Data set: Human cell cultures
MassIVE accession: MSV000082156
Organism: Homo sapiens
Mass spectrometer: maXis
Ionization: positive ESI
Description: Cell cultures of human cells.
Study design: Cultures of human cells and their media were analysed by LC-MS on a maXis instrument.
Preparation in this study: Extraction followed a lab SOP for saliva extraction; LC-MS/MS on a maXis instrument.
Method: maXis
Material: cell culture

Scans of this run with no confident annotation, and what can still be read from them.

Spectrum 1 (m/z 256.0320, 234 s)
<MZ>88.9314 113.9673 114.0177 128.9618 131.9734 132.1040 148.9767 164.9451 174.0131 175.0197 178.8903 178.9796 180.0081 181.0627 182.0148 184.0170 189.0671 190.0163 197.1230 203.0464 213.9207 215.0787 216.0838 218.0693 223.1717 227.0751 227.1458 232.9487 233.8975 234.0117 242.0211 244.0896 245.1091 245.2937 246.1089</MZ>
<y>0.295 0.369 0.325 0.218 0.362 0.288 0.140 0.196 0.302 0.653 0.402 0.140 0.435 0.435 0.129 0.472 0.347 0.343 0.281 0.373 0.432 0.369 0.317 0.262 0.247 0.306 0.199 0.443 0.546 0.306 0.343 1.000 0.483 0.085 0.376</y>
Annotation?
Small ions: 114.0177 C4H4NO3+. No confident formula. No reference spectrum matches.

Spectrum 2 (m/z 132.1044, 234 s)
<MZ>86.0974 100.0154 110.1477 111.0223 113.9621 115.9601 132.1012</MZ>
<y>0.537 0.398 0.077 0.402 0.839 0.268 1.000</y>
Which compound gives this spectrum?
Likely formula C6H13NO2 ([M+H]+, ion C6H14NO2+).

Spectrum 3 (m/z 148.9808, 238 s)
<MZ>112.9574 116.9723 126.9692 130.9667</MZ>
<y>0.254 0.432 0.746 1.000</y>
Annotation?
Likely inorganic or metal-containing ion. A better scan would help confirm this.

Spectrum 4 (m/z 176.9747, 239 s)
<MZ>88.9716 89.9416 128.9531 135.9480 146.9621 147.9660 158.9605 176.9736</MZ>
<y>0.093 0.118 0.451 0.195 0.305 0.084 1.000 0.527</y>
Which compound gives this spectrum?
Likely inorganic or metal-containing ion.

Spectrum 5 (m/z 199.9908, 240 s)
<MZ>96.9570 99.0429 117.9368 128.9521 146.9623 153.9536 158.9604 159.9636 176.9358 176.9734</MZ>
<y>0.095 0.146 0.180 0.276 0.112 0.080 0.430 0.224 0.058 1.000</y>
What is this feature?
Likely inorganic or metal-containing ion.

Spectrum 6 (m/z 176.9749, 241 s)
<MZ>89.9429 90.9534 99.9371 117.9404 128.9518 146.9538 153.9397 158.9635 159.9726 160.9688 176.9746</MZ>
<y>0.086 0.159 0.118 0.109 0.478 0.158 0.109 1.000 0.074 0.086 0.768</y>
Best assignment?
Likely inorganic or metal-containing ion.

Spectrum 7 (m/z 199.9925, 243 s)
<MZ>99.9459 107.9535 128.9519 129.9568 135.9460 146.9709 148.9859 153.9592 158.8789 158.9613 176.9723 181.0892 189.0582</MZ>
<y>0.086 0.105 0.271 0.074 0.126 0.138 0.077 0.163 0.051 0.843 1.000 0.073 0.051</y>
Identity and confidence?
Likely inorganic or metal-containing ion.

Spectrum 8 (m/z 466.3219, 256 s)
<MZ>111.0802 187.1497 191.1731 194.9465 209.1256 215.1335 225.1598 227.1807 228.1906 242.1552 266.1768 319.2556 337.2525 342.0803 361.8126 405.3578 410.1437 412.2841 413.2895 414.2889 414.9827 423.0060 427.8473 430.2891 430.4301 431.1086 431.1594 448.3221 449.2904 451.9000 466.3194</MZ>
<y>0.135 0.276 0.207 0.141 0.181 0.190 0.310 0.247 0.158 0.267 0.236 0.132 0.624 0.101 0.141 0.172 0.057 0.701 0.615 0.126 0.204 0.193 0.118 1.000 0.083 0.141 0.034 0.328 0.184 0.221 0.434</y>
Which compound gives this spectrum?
Best ion formula, uncertain: C26H44NO6+. Class: Steroids and steroid derivatives.
Peak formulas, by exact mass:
- m/z 466.3194 C26H44NO6+ precursor
- m/z 449.2904 C26H41O6+ (NH3 lost)
- m/z 413.2895 C23H41O6+ (C3H3N lost)
- m/z 412.2841 C26H38NO3+ (3 H2O lost)
- m/z 337.2525 C24H33O+
- m/z 266.1768 C15H24NO3+
- m/z 242.1552 C16H20NO+
- m/z 227.1807 C17H23+
- m/z 187.1497 C14H19+
- m/z 111.0802 C7H11O+

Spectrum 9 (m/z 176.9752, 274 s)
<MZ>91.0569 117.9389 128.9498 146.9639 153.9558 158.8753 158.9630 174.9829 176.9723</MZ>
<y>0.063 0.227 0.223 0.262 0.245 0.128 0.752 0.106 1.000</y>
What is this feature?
Likely inorganic or metal-containing ion.

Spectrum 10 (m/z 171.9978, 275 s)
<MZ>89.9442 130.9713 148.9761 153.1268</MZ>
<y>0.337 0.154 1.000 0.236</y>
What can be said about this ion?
Likely inorganic or metal-containing ion.

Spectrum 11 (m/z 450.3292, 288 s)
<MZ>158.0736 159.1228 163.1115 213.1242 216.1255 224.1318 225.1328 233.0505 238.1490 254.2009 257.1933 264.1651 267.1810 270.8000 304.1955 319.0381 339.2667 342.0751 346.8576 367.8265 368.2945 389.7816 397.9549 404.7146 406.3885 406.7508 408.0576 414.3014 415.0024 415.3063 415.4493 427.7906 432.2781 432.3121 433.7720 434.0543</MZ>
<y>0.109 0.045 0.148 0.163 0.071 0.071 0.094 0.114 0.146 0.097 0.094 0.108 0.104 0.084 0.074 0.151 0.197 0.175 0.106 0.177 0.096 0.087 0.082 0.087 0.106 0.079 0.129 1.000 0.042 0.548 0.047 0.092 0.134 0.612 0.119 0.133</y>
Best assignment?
Glycoursodeoxycholic acid, CC(CCC(=O)NCC(=O)O)C1CCC2C3C(O)CC4CC(O)CCC4(C)C3CCC12C or a close isomer (C26H43NO5, [M+H]+). Class: Steroids and steroid derivatives. A better scan would help confirm this.
Peak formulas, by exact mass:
- m/z 432.3121 C26H42NO4+ (H2O lost)
- m/z 414.3014 C26H40NO3+ (2 H2O lost)
- m/z 368.2945 C25H38NO+ (CH6O4 lost)
- m/z 339.2667 C24H35O+
- m/z 304.1955 C18H26NO3+
- m/z 257.1933 C18H25O+
- m/z 216.1255 C10H18NO4+
- m/z 163.1115 C11H15O+

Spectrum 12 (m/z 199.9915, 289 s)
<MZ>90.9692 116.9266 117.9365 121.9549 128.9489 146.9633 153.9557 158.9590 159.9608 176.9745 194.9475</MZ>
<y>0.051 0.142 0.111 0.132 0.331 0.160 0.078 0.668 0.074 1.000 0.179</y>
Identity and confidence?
Likely inorganic or metal-containing ion.

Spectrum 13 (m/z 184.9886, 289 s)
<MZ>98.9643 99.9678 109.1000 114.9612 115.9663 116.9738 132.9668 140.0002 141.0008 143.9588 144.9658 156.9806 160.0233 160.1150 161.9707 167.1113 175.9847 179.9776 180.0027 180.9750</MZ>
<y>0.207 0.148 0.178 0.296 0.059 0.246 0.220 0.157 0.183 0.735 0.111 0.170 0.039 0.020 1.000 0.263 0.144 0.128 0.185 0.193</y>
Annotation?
Likely inorganic or metal-containing ion. A better scan would help confirm this.

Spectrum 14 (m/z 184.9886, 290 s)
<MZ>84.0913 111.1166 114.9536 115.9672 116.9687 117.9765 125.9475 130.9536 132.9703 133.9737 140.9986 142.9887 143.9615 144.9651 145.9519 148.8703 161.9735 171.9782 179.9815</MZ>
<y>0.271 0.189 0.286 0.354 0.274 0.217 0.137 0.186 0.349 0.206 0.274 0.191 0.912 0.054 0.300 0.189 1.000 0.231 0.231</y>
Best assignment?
Likely inorganic or metal-containing ion.

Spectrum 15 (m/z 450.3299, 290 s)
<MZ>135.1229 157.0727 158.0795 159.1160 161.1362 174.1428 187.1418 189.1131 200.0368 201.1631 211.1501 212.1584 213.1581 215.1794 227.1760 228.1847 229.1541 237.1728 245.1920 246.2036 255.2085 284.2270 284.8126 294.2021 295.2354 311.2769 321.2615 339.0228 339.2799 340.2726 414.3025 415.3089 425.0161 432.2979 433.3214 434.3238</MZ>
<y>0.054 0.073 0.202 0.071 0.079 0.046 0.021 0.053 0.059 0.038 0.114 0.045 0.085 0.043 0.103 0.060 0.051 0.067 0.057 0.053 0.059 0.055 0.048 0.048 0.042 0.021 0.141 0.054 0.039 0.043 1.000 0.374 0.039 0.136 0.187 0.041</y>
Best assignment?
Glycoursodeoxycholic acid, CC(CCC(=O)NCC(=O)O)C1CCC2C3C(O)CC4CC(O)CCC4(C)C3CCC12C or a close isomer (C26H43NO5, [M+H]+). Class: Steroids and steroid derivatives. A better scan would help confirm this.
Peak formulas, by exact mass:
- m/z 414.3025 C26H40NO3+ (2 H2O lost)
- m/z 245.1920 C17H25O+
- m/z 215.1794 C16H23+
- m/z 211.1501 C16H19+
- m/z 189.1131 C9H17O4+
- m/z 159.1160 C12H15+

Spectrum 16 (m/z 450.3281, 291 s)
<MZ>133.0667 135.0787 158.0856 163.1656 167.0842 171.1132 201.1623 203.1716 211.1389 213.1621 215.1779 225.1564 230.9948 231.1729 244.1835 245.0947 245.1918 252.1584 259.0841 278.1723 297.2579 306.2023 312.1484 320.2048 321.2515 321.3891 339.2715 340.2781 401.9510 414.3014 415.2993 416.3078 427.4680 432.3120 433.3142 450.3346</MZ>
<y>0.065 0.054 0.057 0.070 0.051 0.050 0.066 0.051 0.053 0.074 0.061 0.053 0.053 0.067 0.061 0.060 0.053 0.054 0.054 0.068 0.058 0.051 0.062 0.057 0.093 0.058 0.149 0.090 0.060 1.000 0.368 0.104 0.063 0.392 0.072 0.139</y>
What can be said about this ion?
Likely formula C26H43NO5 ([M+H]+, ion C26H44NO5+). Class: Steroids and steroid derivatives.
Structure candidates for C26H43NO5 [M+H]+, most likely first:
- glycodeoxycholic acid, CC(CCC(=O)NCC(=O)O)C1CCC2C3CCC4CC(O)CCC4(C)C3CC(O)C12C (0.30)
- Glycohyodeoxycholic acid, CC(CCC(=O)NCC(=O)O)C1CCC2C3CC(O)C4CC(O)CCC4(C)C3CCC12C (0.09)
- none of these (0.61)
Peak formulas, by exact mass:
- m/z 432.3120 C26H42NO4+ (H2O lost)
- m/z 414.3014 C26H40NO3+ (2 H2O lost)
- m/z 339.2715 C24H35O+
- m/z 297.2579 C22H33+
- m/z 252.1584 C14H22NO3+
- m/z 245.1918 C17H25O+
- m/z 231.1729 C16H23O+
- m/z 133.0667 C9H9O+
